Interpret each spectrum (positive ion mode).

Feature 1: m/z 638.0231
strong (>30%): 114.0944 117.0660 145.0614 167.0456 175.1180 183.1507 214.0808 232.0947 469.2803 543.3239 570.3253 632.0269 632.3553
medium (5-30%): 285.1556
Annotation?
Unassigned. The spectrum may be mixed. Eluted at 238 s. CE 15.

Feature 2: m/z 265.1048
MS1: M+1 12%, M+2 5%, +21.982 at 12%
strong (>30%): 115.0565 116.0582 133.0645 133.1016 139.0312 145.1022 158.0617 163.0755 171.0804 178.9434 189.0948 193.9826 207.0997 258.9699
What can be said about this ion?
Neutral losses: C5H8O4 to 133.0645. Fragments with one fitting formula: 133.1016 C10H13+. Eluted at 241 s. CE 15.

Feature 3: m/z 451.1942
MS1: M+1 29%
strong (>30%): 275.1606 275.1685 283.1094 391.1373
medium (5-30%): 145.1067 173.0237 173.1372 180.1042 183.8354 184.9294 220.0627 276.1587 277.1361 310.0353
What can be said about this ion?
Neutral losses: C6H8O6 to 275.1606. Eluted at 241 s. CE 15.

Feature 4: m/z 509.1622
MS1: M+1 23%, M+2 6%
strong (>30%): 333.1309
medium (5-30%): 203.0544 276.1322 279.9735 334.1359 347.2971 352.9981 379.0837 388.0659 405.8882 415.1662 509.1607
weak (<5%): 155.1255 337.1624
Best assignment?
Tentative composition C22H30NaO12+. Confidence 0.61. Eluted at 243 s. CE 15.
Peak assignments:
  333.1309 C16H22NaO6+
  379.0837 C12H20NaO12+
  509.1607 precursor

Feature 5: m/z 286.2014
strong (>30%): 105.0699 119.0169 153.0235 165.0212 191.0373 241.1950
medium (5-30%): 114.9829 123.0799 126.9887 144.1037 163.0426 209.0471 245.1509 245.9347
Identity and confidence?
Not annotated. Eluted at 244 s. CE 15.

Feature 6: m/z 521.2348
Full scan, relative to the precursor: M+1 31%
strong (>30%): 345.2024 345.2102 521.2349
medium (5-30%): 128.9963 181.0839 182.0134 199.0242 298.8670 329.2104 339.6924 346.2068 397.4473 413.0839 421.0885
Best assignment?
Tentative composition C25H38NaO10+. Confidence 0.57. Eluted at 244 s. CE 15.
Peak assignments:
  181.0839 C8H14NaO3+
  199.0242 C8H7O6+
  345.2024 C19H30NaO4+
  521.2349 precursor

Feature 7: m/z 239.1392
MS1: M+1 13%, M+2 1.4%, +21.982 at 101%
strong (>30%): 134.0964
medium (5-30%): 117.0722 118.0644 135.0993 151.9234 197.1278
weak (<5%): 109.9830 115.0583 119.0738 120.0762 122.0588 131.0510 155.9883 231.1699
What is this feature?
Tentative composition C12H19N2O3+. Confidence 0.51. Eluted at 245 s. CE 15.
Peak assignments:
  118.0644 C8H8N+
  122.0588 C7H8NO+
  134.0964 C9H12N+
  197.1278 C10H17N2O2+ (loss of C2H2O)

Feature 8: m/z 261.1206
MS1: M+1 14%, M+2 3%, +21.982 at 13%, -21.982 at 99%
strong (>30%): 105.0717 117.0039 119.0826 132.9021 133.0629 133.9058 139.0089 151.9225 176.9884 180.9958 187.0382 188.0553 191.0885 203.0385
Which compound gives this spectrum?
The ion is C12H18N2NaO3+. Another ion of the same compound would help confirm this. Much of the strong signal is not assigned to this ion. Eluted at 245 s. CE 15.

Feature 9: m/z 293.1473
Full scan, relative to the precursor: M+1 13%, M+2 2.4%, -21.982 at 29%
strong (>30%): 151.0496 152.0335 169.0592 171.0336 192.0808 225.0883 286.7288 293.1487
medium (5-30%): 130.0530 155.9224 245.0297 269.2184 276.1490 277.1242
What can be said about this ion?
Tentative composition C13H22N2NaO4+. Another ion of the same compound would help confirm this. Much of the strong signal is not assigned to this ion. Eluted at 247 s. CE 15.

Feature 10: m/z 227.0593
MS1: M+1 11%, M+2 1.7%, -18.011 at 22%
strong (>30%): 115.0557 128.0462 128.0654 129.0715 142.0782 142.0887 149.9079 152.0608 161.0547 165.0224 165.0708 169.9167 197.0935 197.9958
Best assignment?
Tentative composition C8H11N4O2S+. This scan alone may not settle the call. Much of the strong signal is not assigned to this ion. Eluted at 247 s. CE 15.

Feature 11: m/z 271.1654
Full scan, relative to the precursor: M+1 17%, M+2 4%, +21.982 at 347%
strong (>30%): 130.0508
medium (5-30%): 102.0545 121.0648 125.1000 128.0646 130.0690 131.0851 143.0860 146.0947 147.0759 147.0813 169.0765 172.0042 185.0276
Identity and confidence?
Ion C13H23N2O4+, likely [M+H]+ of C13H22N2O4; structure open. This scan alone may not settle the call. Confidence 0.88. Eluted at 248 s. CE 15.
Peak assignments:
  102.0545 C4H8NO2+
  121.0648 C8H9O+
  130.0508 C5H8NO3+
  131.0851 C10H11+
  143.0860 C11H11+
  147.0759 C5H11N2O3+
  147.0813 C10H11O+
  169.0765 C11H9N2+

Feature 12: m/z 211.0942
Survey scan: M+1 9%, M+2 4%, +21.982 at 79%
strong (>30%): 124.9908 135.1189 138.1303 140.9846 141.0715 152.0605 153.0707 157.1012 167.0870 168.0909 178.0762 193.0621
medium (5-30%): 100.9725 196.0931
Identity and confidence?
Unassigned. Eluted at 250 s. CE 15.

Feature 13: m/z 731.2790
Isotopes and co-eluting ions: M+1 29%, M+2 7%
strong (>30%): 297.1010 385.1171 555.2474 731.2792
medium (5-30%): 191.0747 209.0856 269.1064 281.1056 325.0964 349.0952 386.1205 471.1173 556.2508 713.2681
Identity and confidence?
Neutral losses: H2O to 713.2681, C6H8O6 to 555.2474. Eluted at 252 s. CE 15.

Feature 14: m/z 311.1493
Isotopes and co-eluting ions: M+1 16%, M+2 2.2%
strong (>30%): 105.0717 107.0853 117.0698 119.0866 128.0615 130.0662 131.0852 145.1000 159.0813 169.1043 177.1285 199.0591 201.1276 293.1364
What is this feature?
The ion is C16H23O6+. Much of the strong signal is not assigned to this ion. Eluted at 253 s. CE 15.

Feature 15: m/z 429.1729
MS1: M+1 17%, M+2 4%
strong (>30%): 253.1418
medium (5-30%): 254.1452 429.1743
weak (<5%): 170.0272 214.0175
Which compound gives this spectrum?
Ion C18H30NaO10+, likely [M+Na]+ of C18H30O10; structure open. This scan alone may not settle the call. Confidence 0.70. Eluted at 256 s. CE 15.
Peak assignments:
  253.1418 C12H22NaO4+
  429.1743 precursor

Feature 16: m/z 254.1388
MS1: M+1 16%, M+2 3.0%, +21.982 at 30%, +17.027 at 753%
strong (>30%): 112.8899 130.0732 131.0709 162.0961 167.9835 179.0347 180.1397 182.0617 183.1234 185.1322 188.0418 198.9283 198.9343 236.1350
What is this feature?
Tentative composition C13H20NO4+. Another ion of the same compound would help confirm this. Much of the strong signal is not assigned to this ion. Eluted at 256 s. CE 15.

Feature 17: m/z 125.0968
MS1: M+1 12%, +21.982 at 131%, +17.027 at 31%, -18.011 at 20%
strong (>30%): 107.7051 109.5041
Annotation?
Tentative composition C8H13O+. Possibly formed in the source. Much of the strong signal is not assigned to this ion. Eluted at 257 s. CE 15.

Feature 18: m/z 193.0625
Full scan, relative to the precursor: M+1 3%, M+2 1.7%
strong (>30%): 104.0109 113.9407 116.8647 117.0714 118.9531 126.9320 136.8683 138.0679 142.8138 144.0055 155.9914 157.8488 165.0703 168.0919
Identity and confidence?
Unknown. Eluted at 263 s. CE 15.

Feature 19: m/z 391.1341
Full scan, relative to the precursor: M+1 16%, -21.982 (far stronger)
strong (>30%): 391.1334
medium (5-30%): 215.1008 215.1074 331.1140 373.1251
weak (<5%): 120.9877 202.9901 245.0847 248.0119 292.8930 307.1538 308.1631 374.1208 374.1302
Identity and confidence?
Neutral losses: H2O to 373.1251, C2H4O2 to 331.1140, C6H8O6 to 215.1008. Eluted at 264 s. CE 15.

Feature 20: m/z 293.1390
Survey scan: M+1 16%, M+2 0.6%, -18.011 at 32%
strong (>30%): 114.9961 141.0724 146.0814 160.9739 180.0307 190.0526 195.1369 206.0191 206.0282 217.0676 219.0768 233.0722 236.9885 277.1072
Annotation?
Fragments with one fitting formula: 146.0814 C6H12NO3+. Eluted at 270 s. CE 15.

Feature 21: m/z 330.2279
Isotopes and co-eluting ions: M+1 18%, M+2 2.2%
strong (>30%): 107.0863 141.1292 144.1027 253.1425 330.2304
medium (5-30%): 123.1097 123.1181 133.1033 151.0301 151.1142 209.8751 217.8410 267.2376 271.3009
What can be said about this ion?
Tentative composition C17H32NO5+. Eluted at 272 s. CE 15.

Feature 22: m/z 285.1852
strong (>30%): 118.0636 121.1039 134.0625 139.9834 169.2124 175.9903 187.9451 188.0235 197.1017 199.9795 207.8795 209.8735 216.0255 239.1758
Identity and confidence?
The ion is C19H25O2+. This scan alone may not settle the call. Much of the strong signal is not assigned to this ion. Eluted at 278 s. CE 15.

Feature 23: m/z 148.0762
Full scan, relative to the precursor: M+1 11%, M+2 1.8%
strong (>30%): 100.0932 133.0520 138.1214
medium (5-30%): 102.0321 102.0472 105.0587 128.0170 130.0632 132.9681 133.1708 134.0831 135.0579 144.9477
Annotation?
Tentative composition C9H10NO+. Much of the strong signal is not assigned to this ion. Eluted at 280 s. CE 15.

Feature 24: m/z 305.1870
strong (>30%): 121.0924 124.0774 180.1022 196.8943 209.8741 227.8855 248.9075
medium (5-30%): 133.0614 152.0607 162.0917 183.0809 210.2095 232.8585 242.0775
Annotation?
No annotation. The spectrum may be mixed. Eluted at 281 s. CE 15.

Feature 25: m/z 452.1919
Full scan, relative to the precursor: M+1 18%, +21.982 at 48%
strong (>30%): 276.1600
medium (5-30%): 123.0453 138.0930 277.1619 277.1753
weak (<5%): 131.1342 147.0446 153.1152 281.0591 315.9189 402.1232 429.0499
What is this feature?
Ion C22H30NO9+, likely [M+H]+ of C22H29NO9; structure open. Confidence 0.89. Eluted at 284 s. CE 15.
Chance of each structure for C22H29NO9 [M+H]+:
  O=C(O)C1OC(Oc2cc(CCC=CC(=O)N3CCCCC3)ccc2O)C(O)C(O)C1O (in silico) (0.08)
  O=C(O)C1OC(Oc2ccc(CCC=CC(=O)N3CCCCC3)cc2O)C(O)C(O)C1O (in silico) (0.03)
  other (0.89)
Peak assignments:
  123.0453 C7H7O2+
  276.1600 C16H22NO3+

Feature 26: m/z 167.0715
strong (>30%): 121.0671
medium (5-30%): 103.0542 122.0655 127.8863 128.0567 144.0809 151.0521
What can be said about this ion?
The ion is C9H11O3+. This scan alone may not settle the call. The spectrum may be mixed. Eluted at 285 s. CE 15.

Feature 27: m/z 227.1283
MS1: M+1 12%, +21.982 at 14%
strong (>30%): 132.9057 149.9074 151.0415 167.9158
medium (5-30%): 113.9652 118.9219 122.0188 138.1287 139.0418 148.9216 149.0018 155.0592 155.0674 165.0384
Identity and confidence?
Tentative composition C12H19O4+. This scan alone may not settle the call. Much of the strong signal is not assigned to this ion. Eluted at 288 s. CE 15.

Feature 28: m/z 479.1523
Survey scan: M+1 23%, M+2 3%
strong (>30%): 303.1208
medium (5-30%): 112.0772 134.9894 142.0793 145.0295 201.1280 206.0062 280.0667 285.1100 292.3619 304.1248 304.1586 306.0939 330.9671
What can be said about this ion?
Neutral losses: C6H8O6 to 303.1208. Fragments with one fitting formula: 112.0772 C6H10NO+. Eluted at 290 s. CE 15.

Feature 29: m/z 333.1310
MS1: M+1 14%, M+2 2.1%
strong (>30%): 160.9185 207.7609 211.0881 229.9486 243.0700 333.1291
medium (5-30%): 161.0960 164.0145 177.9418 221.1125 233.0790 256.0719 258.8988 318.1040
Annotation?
The ion is C16H22NaO6+. Another ion of the same compound would help confirm this. Much of the strong signal is not assigned to this ion. Eluted at 292 s. CE 15.

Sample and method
MS platform: Waters SYNAPT G2-S
